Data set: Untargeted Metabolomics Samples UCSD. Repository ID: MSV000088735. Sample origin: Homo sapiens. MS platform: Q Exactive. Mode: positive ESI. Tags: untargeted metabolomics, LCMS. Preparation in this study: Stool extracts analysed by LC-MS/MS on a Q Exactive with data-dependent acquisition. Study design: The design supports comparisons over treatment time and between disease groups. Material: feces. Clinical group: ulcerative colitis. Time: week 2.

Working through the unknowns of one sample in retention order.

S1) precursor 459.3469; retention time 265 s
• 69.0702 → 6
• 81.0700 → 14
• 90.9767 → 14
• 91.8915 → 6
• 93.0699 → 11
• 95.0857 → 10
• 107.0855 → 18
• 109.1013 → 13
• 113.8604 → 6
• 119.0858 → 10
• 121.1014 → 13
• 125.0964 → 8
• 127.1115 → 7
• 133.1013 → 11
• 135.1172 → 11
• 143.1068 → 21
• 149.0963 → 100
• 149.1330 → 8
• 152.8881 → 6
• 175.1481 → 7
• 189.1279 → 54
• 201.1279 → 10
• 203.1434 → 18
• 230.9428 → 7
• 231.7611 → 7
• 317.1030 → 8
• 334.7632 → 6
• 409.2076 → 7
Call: Ion formula probably C29H47O4+.
Assigned peaks: 69.0702 = C5H9+; 81.0700 = C6H9+; 93.0699 = C7H9+; 95.0857 = C7H11+; 107.0855 = C8H11+; 109.1013 = C8H13+; 119.0858 = C9H11+; 121.1014 = C9H13+; 125.0964 = C8H13O+; 127.1115 = C8H15O+; 133.1013 = C10H13+; 135.1172 = C10H15+; 143.1068 = C8H15O2+; 149.0963 = C10H13O+; 149.1330 = C11H17+; 175.1481 = C13H19+; 189.1279 = C13H17O+; 201.1279 = C14H17O+; 203.1434 = C14H19O+

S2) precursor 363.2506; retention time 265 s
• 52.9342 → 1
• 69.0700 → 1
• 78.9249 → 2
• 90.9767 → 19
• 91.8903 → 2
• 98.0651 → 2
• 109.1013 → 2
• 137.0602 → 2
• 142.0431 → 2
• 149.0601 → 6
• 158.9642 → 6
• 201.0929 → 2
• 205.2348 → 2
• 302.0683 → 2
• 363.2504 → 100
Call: Ion formula probably C20H36NaO4+. This ion alone may not settle the call.

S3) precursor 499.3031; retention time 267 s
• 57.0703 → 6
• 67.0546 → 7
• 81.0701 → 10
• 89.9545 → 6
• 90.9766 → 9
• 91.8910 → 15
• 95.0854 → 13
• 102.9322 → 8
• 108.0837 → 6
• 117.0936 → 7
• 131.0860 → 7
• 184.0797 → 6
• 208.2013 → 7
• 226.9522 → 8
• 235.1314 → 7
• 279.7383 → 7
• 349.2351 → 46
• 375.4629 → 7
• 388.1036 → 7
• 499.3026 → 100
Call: Ion formula probably C28H44NaO6+.
Assigned peaks: 57.0703 = C4H9+; 67.0546 = C5H7+; 81.0701 = C6H9+; 95.0854 = C7H11+; 131.0860 = C10H11+; 235.1314 = C12H20NaO3+; 349.2351 = C19H34NaO4+; 499.3026 = C28H44NaO6+ precursor
